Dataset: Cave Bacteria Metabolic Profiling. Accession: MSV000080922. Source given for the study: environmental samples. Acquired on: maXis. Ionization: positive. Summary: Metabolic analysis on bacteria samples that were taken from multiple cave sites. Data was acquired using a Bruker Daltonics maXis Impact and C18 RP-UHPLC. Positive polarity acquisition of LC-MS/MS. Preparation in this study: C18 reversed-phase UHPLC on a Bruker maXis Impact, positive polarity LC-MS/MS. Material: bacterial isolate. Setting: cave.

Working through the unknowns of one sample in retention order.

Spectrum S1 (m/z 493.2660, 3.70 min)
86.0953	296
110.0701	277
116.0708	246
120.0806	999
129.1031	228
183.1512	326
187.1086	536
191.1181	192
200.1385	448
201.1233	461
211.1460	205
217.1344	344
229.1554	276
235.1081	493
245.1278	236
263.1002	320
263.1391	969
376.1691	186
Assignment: Small ions: 116.0708 C5H10NO2+, 86.0953 C5H12N+.

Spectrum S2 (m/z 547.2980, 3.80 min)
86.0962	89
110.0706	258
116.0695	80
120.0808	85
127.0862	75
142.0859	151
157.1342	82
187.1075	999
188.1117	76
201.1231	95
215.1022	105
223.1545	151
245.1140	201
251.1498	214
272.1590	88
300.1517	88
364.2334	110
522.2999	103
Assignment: Small ions: 116.0695 C5H10NO2+, 86.0962 C5H12N+.

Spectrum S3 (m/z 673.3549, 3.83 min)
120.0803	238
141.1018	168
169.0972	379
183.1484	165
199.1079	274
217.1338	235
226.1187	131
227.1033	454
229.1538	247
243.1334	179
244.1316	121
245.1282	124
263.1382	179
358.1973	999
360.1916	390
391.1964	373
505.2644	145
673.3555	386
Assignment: Unassigned.

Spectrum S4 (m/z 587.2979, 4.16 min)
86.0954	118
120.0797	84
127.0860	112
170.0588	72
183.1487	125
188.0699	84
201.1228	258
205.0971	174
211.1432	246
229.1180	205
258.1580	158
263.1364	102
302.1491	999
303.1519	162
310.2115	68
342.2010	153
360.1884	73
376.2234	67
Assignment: Small ions: 86.0954 C5H12N+.

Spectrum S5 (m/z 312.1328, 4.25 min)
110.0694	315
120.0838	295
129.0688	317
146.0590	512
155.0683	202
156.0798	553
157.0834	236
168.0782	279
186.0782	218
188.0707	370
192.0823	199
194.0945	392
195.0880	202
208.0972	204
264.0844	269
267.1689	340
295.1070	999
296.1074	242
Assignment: Composition C17H18N3O3+; not identified further. This scan alone may not settle the call. Confidence 0.97.
Peak assignments: 129.0688 C10H9+; 146.0590 C9H8NO+; 156.0798 C11H10N+; 188.0707 C11H10NO2+; 192.0823 C14H10N+; 208.0972 C11H14NO3+; 295.1070 C17H15N2O3+ (NH3 lost)

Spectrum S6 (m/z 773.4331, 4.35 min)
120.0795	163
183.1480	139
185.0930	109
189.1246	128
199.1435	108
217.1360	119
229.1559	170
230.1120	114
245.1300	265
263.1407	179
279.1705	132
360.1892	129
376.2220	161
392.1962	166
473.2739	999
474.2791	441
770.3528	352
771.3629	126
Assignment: No confident match or formula.

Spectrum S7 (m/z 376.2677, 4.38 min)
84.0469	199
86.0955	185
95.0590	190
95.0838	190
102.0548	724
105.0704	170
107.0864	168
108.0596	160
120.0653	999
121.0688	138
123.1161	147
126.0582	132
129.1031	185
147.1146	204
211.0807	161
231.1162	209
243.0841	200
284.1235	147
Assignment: Small ions: 120.0653 C4H10NO3+, 107.0864 C8H11+, 102.0548 C4H8NO2+, 86.0955 C5H12N+.

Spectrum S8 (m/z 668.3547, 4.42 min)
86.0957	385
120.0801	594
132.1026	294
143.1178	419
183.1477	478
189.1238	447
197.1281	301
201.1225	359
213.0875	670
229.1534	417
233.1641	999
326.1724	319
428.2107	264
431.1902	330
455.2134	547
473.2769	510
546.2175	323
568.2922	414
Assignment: Small ions: 86.0957 C5H12N+.

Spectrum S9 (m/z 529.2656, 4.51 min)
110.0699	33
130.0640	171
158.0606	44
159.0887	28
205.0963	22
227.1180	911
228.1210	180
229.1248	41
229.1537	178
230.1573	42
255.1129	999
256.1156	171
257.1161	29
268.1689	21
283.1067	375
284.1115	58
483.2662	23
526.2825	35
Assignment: Best ion formula, uncertain: C27H37N4O7+. Another ion of the same compound would help confirm this. Confidence 0.63.
Peak assignments: 130.0640 C9H8N+; 158.0606 C10H8NO+; 227.1180 C14H15N2O+; 229.1537 C11H21N2O3+; 255.1129 C15H15N2O2+

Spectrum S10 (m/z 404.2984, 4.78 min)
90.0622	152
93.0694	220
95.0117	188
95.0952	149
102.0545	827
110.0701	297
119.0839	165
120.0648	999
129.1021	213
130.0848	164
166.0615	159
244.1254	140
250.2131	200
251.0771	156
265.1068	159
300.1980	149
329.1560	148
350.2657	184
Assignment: Precursor loses 3 H2O to 350.2657. Small ions: 120.0648 C4H10NO3+, 102.0545 C4H8NO2+.

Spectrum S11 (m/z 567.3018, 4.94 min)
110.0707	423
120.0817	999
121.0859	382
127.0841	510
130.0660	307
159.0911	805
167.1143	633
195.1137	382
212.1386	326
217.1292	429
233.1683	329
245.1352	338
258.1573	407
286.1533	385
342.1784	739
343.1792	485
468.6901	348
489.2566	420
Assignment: Precursor loses C6H6 to 489.2566.

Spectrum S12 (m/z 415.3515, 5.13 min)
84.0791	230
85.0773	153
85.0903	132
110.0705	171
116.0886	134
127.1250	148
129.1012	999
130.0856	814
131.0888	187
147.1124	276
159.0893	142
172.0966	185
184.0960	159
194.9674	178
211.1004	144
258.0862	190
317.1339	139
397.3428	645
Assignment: Tentative formulas, best first: C23H47N2O4+ 0.69; C19H43N8O2+ 0.24. Top candidate: [M+H]+ of C23H46N2O4. Under C23H47N2O4+: fragments: 397.3428 C23H45N2O3+, 184.0960 C9H14NO3+, 172.0966 C8H14NO3+, 147.1124 C6H15N2O2+, 130.0856 C6H12NO2+, 129.1012 C6H13N2O+, 127.1250 C7H15N2+, 85.0773 C4H9N2+, 84.0791 C5H10N+. Precursor loses H2O to 397.3428.

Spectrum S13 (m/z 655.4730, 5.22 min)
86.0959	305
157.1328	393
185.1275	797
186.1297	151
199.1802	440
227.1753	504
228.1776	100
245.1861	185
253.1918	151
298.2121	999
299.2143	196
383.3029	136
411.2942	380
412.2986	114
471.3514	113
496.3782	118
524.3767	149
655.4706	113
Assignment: Best ion formula, uncertain: C33H63N6O7+. Confidence 0.58.
Peak assignments: 86.0959 C5H12N+; 157.1328 C8H17N2O+; 185.1275 C9H17N2O2+; 199.1802 C11H23N2O+; 227.1753 C12H23N2O2+; 245.1861 C12H25N2O3+; 253.1918 C14H25N2O2+; 383.3029 C20H39N4O3+; 524.3767 C27H50N5O5+; 655.4706 C33H63N6O7+ precursor

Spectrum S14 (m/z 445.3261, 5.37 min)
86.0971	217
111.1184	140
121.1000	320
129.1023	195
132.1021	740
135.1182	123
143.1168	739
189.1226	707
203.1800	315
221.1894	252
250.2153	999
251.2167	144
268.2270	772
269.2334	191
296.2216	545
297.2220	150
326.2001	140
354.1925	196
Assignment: Tentative formulas, best first: C23H45N2O6+ 0.26. Small ions: 135.1182 C10H15+, 111.1184 C8H15+, 86.0971 C5H12N+.

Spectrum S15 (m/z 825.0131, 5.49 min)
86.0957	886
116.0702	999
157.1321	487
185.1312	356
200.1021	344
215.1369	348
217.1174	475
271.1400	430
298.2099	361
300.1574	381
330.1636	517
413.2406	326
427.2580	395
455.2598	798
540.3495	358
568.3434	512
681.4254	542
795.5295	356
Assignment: Small ions: 116.0702 C5H10NO2+, 86.0957 C5H12N+.

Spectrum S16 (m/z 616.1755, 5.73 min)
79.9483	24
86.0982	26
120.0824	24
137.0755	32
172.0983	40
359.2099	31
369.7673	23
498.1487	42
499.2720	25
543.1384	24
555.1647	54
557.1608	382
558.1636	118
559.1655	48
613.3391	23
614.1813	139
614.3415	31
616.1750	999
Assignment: Small ions: 86.0982 C5H12N+.

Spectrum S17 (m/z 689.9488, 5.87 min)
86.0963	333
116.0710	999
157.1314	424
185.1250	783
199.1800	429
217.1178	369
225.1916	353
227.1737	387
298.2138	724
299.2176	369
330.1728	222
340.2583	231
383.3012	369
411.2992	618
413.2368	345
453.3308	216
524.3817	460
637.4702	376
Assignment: Small ions: 116.0710 C5H10NO2+, 86.0963 C5H12N+.

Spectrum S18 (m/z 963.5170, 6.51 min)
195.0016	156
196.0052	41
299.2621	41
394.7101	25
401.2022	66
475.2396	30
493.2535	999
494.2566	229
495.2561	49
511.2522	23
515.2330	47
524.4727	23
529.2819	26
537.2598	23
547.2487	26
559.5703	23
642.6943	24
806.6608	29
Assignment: Best ion formula, uncertain: C42H86NaO18P2+.

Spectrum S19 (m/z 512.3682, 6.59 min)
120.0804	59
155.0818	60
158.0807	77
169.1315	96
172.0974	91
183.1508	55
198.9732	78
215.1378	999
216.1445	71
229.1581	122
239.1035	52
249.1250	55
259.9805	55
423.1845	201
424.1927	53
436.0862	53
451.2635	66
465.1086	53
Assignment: Tentative formulas, best first: C27H50N3O6+ 0.39.

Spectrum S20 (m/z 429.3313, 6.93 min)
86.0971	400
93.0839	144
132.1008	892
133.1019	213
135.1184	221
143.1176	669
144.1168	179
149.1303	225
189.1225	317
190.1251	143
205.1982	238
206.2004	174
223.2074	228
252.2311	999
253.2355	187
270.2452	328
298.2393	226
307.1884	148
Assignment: Small ions: 135.1184 C10H15+, 86.0971 C5H12N+.

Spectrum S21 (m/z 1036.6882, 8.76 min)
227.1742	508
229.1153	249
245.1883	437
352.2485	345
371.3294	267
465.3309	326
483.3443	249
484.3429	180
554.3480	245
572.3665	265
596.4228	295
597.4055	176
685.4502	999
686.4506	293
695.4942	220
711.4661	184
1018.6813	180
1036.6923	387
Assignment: Tentatively CC(C)CCCCCCCCCCC1OC(=O)C(CC(C)C)NC(=O)C(CC(C)C)NC(=O)C(CC(=O)O)NC(=O)C(C(C)C)NC(=O)C(CC(C)C)NC(=O)C(CC(C)C)NC(=O)C(CCC(=O)O)NC1=O or a related isomer (C53H93N7O13, [M+H]+). Confidence 0.52.
Possible structures for C53H93N7O13 [M+H]+ (probability): 28% Surfactin C, CC(C)CCCCCCCCCC1CC(O)=NC(CCC(=O)O)C(O)=NC(CC(C)C)C(O)=NC(CC(C)C)C(O)=NC(C(C)C)C(O)=NC(CC(=O)O)C(O)=NC(CC(C)C)C(O)=NC(CC(C)C)C(=O)O1; 16% CC(C)CCCCCCCCCCC1OC(=O)C(CC(C)C)NC(=O)C(CC(C)C)NC(=O)C(CC(=O)O)NC(=O)C(C(C)C)NC(=O)C(CC(C)C)NC(=O)C(CC(C)C)NC(=O)C(CCC(=O)O)NC1=O; 5% Esperin, CCCCCCCCCCCCC1CC(=O)NC(CCC(=O)O)C(=O)NC(CC(C)C)C(=O)NC(CC(C)C)C(=O)NC(C(C)C)C(=O)NC(C(=O)NC(CC(C)C)C(=O)NC(CC(C)C)C(=O)O)CC(=O)O1; 4% CCC(C)CCCCCCCCC1CC(O)=NC(CCC(=O)O)C(O)=NC(CC(C)C)C(O)=NC(CC(C)C)C(O)=NC(C(C)C)C(O)=NC(CC(=O)O)C(O)=NC(CC(C)C)C(O)=NC(CC(C)C)C(=O)O1; 3% CCCCCCCCCCCCC1CC(=O)NC(CCC(=O)O)C(=O)NC(CC(C)C)C(=O)NC(CC(C)C)C(=O)NC(C(C)C)C(=O)NC(CC(=O)O)C(=O)NC(CC(C)C)C(=O)NC(CC(C)C)C(=O)O1; 44% something else
Peak assignments: 227.1742 C12H23N2O2+; 229.1153 C5H17N4O6+; 1018.6813 C53H92N7O12+ (H2O lost); 1036.6923 C53H94N7O13+ precursor

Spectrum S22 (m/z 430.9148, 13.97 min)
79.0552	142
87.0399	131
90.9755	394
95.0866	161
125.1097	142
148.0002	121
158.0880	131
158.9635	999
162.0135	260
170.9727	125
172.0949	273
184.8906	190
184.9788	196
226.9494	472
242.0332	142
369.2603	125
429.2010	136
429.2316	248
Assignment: Small ions: 95.0866 C7H11+, 79.0552 C6H7+.
